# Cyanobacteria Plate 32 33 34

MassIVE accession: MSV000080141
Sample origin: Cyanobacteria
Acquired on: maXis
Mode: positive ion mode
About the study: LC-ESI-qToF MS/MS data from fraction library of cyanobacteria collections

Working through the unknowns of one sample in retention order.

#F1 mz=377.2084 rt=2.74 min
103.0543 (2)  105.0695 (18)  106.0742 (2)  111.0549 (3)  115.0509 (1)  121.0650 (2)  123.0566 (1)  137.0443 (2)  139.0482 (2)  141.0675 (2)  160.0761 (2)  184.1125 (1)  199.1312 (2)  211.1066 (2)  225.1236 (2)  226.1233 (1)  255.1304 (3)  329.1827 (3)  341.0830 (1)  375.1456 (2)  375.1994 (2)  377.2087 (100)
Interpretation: By mass alone: 111.0549 C5H7N2O+, 105.0695 C8H9+, 103.0543 C8H7+.

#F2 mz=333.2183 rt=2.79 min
103.0543 (3)[C8H7+]  105.0699 (21)[C8H9+]  106.0730 (2)  121.0654 (3)[C8H9O+]  123.0527 (2)  132.0799 (1)[C9H10N+]  141.0646 (3)  158.0588 (2)  160.0746 (2)[C10H10NO+]  162.0566 (2)  165.1370 (2)  181.1328 (2)[C10H17N2O+]  185.1131 (2)  189.0670 (2)[C10H9N2O2+]  211.1460 (2)  215.1167 (10)[C13H15N2O+]  216.1234 (2)  245.1311 (4)  263.1418 (2)  331.1687 (2)  331.1989 (4)  333.2179 (100)[C19H29N2O3+ (precursor)]
Interpretation: Ion C19H29N2O3+, likely [M+H]+ of C19H28N2O3; structure open. A better scan would help confirm this.

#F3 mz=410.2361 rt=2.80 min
97.0102 (7)[C5H5S+]  105.0701 (8)[C8H9+]  121.0659 (4)  140.0536 (17)[C7H10NS+]  152.0511 (8)  166.0657 (4)  205.1266 (4)[C10H21O2S+]  210.0962 (16)  224.1103 (14)[C12H18NOS+]  264.1434 (6)  348.2012 (4)[C20H30NO2S+ loss of C2H6O2]  360.2006 (5)[C21H30NO2S+ loss of CH6O2]  374.2143 (26)[C22H32NO2S+ loss of 2 H2O]  375.2185 (6)  376.2096 (7)  376.2218 (7)  390.2060 (5)  392.2260 (60)[C22H34NO3S+ loss of H2O]  393.2272 (16)  394.2384 (19)  408.2181 (14)  410.2366 (100)[C22H36NO4S+ (precursor)]
Interpretation: Tentative composition C22H36NO4S+.

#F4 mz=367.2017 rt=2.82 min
103.0546 (2)[C8H7+]  105.0696 (28)[C8H9+]  106.0714 (3)  130.0642 (2)[C9H8N+]  136.0744 (2)  147.0641 (2)  148.0741 (3)  162.0928 (2)  172.0721 (2)  199.1256 (2)  201.1004 (2)  202.1016 (2)  215.1187 (7)[C13H15N2O+]  219.1908 (2)  245.1273 (4)[C14H17N2O2+]  248.1286 (2)[C14H18NO3+]  261.1300 (7)  305.2242 (2)  319.1819 (3)[C21H23N2O+ loss of CH4O2]  350.1746 (2)[C22H24NO3+ loss of NH3]  365.1855 (4)  367.2011 (100)[C22H27N2O3+ (precursor)]
Interpretation: Ion C22H27N2O3+, likely [M+H]+ of C22H26N2O3; structure open.

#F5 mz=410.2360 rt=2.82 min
105.0697 (7)[C8H9+]  121.0649 (8)[C8H9O+]  131.0866 (8)  140.0523 (17)[C7H10NS+]  178.0670 (7)  179.0737 (7)[C7H15O3S+]  186.1266 (7)[C13H16N+]  194.1006 (9)[C11H16NS+]  210.0940 (16)[C11H16NOS+]  224.1100 (11)[C12H18NOS+]  342.1888 (7)[C21H28NOS+ loss of CH8O3]  344.1689 (7)[C20H26NO2S+ loss of C2H10O2]  374.2156 (26)[C22H32NO2S+ loss of 2 H2O]  375.2140 (8)  376.1985 (9)  376.2247 (9)  390.2094 (8)  392.2250 (50)[C22H34NO3S+ loss of H2O]  393.2264 (19)  394.2369 (12)  408.2179 (13)  410.2356 (100)[C22H36NO4S+ (precursor)]
Interpretation: Ion C22H36NO4S+, likely [M+H]+ of C22H35NO4S; structure open.

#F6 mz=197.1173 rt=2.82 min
91.0528 (6)  105.0681 (16)  107.0859 (28)[C8H11+ loss of C3H6O3]  116.0607 (9)  117.0661 (9)  119.0851 (11)[C9H11+ loss of C2H6O3]  123.0412 (6)  133.1004 (33)[C10H13+ loss of CH2O2 + H2O]  134.1054 (11)  135.1157 (27)[C10H15+ loss of CH2O3]  136.1219 (8)  137.0974 (6)  145.0618 (11)  151.1117 (6)[C10H15O+ loss of CH2O2]  152.1445 (12)  161.0950 (29)[C11H13O+ loss of 2 H2O]  162.1025 (12)  179.1067 (87)[C11H15O2+ loss of H2O]  180.1103 (14)  195.1881 (12)  197.1171 (100)[C11H17O3+ (precursor)]
Interpretation: Likely Loliolide, CC1(C)CC(O)CC2(C)OC(=O)C=C12 (C11H16O3, [M+H]+). A better scan would help confirm this.
Ranked candidates for C11H16O3 [M+H]+: 82% Loliolide, CC1(C)CC(O)CC2(C)OC(=O)C=C12 | 18% not listed

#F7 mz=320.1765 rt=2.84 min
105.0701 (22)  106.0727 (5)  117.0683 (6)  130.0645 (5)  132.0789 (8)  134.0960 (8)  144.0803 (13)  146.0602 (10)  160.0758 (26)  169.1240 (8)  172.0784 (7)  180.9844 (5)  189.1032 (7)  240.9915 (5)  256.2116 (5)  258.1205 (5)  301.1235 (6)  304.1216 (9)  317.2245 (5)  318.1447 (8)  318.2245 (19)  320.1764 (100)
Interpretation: Ion C20H22N3O+, likely [M+H]+ of C20H21N3O; structure open.

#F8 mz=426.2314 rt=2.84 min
105.0703 (18)[C8H9+]  121.0649 (8)[C8H9O+]  126.0377 (19)[C6H8NS+]  140.0508 (25)  152.0545 (8)[C4H10NO5+]  166.0678 (9)[C9H12NS+]  167.0728 (7)  178.0661 (9)  180.0869 (9)[C6H14NO5+]  186.0932 (8)  194.1038 (10)  242.1269 (7)  282.1607 (7)[C19H22O2+•]  292.1343 (7)  296.1309 (13)[C15H22NO3S+]  390.2112 (13)[C22H32NO3S+ loss of 2 H2O]  406.2017 (8)  407.2266 (7)  408.2220 (40)[C22H34NO4S+ loss of H2O]  409.2237 (15)  424.2172 (30)  426.2304 (100)[C22H36NO5S+ (precursor)]
Interpretation: Tentative composition C22H36NO5S+.

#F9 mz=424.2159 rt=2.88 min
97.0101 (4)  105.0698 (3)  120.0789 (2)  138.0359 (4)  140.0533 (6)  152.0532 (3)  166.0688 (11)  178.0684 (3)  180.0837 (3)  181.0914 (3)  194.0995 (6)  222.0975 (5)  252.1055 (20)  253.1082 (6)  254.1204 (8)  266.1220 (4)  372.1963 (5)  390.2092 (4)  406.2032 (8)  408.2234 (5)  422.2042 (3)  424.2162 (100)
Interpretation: Precursor loses H2O to 406.2032. Ranked ion formulas (unconfirmed): C22H34NO5S+ (82% of fragment height). If right, neutral C22H33NO5S, [M+H]+. If C22H34NO5S+: assigned ions: 406.2032 C22H32NO4S+, 266.1220 C14H20NO2S+, 254.1204 C13H20NO2S+, 252.1055 C13H18NO2S+, 194.0995 C11H16NS+, 180.0837 C10H14NS+, 178.0684 C10H12NS+, 166.0688 C9H12NS+, 152.0532 C8H10NS+, 140.0533 C7H10NS+, 105.0698 C8H9+, 97.0101 C5H5S+.

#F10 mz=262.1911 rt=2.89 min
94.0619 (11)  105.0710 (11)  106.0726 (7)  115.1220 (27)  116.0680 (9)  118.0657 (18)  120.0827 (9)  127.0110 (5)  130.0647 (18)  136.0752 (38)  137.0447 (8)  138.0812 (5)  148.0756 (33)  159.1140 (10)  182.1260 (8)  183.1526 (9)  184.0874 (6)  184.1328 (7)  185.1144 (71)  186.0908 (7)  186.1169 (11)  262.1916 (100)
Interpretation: By mass alone: 130.0647 C9H8N+, 118.0657 C8H8N+, 115.1220 C6H15N2+. Often a marker: 130.0647 (indole methylene); isomers are possible.

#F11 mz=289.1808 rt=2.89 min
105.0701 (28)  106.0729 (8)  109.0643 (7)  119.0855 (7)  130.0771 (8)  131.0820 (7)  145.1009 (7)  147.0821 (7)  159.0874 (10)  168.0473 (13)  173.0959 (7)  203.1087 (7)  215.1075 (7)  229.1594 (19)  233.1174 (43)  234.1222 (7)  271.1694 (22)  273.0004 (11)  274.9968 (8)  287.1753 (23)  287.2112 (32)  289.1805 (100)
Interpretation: Ion formula C18H25O3+; adduct and structure open.

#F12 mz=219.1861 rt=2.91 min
103.0542 (3)[C8H7+]  105.0695 (22)[C8H9+]  106.0729 (2)  121.0661 (1)  130.0645 (1)  136.0761 (1)  148.0744 (1)  149.1068 (2)[C9H13N2+ loss of C5H10]  150.1088 (1)  219.1861 (100)[C14H23N2+ (precursor)]
Interpretation: Ion C14H23N2+, likely [M+H]+ of C14H22N2; structure open. Class: Benzene and substituted derivatives.

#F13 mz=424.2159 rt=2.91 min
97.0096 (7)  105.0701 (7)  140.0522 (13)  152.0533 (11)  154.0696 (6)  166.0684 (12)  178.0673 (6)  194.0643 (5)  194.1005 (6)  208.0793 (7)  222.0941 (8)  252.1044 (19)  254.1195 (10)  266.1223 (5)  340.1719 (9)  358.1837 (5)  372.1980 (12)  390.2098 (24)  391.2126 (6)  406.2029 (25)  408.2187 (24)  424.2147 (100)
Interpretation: Precursor loses H2O to 406.2029. Ranked ion formulas (unconfirmed): C22H34NO5S+ (92% of fragment height). If right, neutral C22H33NO5S, [M+H]+. If C22H34NO5S+: fragment formulas: 406.2029 C22H32NO4S+, 358.1837 C21H28NO2S+, 340.1719 C21H26NOS+, 266.1223 C14H20NO2S+, 254.1195 C13H20NO2S+, 252.1044 C13H18NO2S+, 222.0941 C12H16NOS+, 208.0793 C11H14NOS+, 194.1005 C11H16NS+, 194.0643 C10H12NOS+, 178.0673 C10H12NS+, 166.0684 C9H12NS+, 152.0533 C8H10NS+, 140.0522 C7H10NS+, 105.0701 C8H9+, 97.0096 C5H5S+.

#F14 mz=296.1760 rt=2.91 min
94.0657 (4)[C6H8N+]  103.0552 (6)[C8H7+]  105.0702 (35)[C8H9+]  106.0731 (7)  118.0635 (9)  120.0810 (16)[C8H10N+]  121.0643 (3)[C8H9O+]  122.0949 (5)  128.0670 (3)  130.0653 (17)[C9H8N+]  136.0753 (15)[C8H10NO+]  137.0786 (5)  148.0757 (18)[C9H10NO+]  148.1135 (4)  149.1067 (29)[C9H13N2+]  150.1101 (4)  161.1084 (5)[C10H13N2+]  165.1025 (4)[C9H13N2O+]  215.1179 (4)[C13H15N2O+ loss of C5H7N]  261.1506 (3)  278.2121 (7)  296.1763 (100)[C18H22N3O+ (precursor)]
Interpretation: Ion C18H22N3O+, likely [M+H]+ of C18H21N3O; structure open.

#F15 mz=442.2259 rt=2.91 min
105.0719 (7)  107.0486 (6)[C7H7O+]  131.0867 (7)  140.0522 (15)[C7H10NS+]  152.0539 (9)  153.0594 (8)  168.0481 (23)[C8H10NOS+]  170.0636 (6)[C8H12NOS+]  180.0844 (8)[C10H14NS+]  181.0899 (5)[C7H17O3S+]  186.0574 (6)[C8H12NO2S+]  198.0578 (7)[C9H12NO2S+]  206.0682 (5)  222.0540 (6)[C14H8NO2+]  372.1627 (11)[C21H26NO3S+ loss of CH10O3]  376.2342 (6)  422.2003 (6)  424.2151 (100)[C22H34NO5S+ loss of H2O]  425.2177 (27)  426.2141 (10)  440.2250 (15)  442.2269 (86)
Interpretation: Tentative composition C22H36NO6S+.

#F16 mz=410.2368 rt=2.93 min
97.0107 (6)[C5H5S+]  99.0263 (7)[C5H7S+]  105.0701 (6)[C8H9+]  138.0376 (9)[C7H8NS+]  153.0610 (8)[C8H11NS+•]  166.0688 (29)[C9H12NS+]  178.0691 (10)[C10H12NS+]  180.0833 (7)[C10H14NS+]  262.1255 (9)[C15H20NOS+]  280.1359 (7)[C15H22NO2S+]  342.1885 (12)[C21H28NOS+ loss of CH8O3]  358.2198 (7)  372.2366 (12)  374.2155 (21)[C22H32NO2S+ loss of 2 H2O]  375.2199 (7)  376.2325 (6)  390.2470 (27)  391.2498 (10)  392.2267 (53)[C22H34NO3S+ loss of H2O]  393.2300 (13)  408.2205 (34)  410.2362 (100)[C22H36NO4S+ (precursor)]
Interpretation: Tentative composition C22H36NO4S+.

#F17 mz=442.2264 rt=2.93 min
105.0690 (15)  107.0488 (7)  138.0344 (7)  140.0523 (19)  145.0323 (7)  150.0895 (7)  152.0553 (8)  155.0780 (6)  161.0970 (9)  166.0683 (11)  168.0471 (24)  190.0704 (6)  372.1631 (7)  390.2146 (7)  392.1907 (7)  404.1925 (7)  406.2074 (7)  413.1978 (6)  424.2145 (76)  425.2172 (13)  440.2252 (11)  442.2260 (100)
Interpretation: Precursor loses H2O to 424.2145. Ranked ion formulas (unconfirmed): C22H36NO6S+ (78% of fragment height). If C22H36NO6S+: fragments: 424.2145 C22H34NO5S+, 413.1978 C21H33O6S+, 392.1907 C21H30NO4S+, 372.1631 C21H26NO3S+, 190.0704 C7H12NO5+, 168.0471 C8H10NOS+, 166.0683 C9H12NS+, 161.0970 C11H13O+, 152.0553 C4H10NO5+, 145.0323 C6H9O2S+, 140.0523 C7H10NS+, 107.0488 C7H7O+, 105.0690 C8H9+.

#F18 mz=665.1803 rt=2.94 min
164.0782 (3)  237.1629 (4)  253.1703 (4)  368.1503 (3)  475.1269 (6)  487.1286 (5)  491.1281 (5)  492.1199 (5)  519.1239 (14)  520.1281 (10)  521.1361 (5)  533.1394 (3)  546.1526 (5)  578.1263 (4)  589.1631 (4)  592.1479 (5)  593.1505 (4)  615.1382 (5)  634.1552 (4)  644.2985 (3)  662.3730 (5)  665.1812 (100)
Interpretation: Precursor loses C5H8O4 to 533.1394, C6H10O4 to 519.1239.

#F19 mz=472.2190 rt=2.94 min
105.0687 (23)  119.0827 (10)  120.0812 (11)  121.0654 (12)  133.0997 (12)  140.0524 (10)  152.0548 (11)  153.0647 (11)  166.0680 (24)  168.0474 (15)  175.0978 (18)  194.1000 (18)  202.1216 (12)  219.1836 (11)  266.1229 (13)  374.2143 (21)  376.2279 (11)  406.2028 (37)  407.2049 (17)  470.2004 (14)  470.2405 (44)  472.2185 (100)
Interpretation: By mass alone: 121.0654 C8H9O+, 120.0812 C8H10N+. Often a marker: 120.0812 (phenylalanine immonium); isomers are possible.

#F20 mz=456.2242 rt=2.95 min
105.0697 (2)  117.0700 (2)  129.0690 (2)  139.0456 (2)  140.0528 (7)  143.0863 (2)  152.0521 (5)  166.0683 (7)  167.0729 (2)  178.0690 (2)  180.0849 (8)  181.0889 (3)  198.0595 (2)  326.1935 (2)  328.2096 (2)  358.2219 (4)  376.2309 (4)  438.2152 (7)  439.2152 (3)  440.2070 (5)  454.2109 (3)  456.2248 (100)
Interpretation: By mass alone: 143.0863 C11H11+, 117.0700 C9H9+, 105.0697 C8H9+.

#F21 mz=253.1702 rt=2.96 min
103.0530 (4)  105.0699 (30)[C8H9+]  106.0743 (3)  111.0594 (1)  142.0620 (2)  145.0986 (1)  149.1084 (2)  157.0783 (2)  161.0961 (2)  164.0514 (2)  168.0525 (2)  175.0466 (2)  184.0442 (1)  185.1053 (8)  186.1129 (2)  190.0674 (3)  194.0648 (2)  208.0785 (7)  236.0764 (4)  237.0762 (3)  251.2112 (2)  253.1703 (100)[C17H21N2+ (precursor)]
Interpretation: Ion C17H21N2+, likely [M+H]+ of C17H20N2; structure open.

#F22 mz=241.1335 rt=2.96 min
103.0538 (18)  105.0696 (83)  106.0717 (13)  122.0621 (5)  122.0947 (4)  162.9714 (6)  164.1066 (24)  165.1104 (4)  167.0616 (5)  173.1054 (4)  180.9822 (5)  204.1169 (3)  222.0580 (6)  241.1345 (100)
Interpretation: Ranked ion formulas (unconfirmed): C15H17N2O+ (44% of fragment height). If right, neutral C15H16N2O, [M+H]+. If C15H17N2O+: main product ions: 164.1066 C10H14NO+, 105.0696 C8H9+, 103.0538 C8H7+.
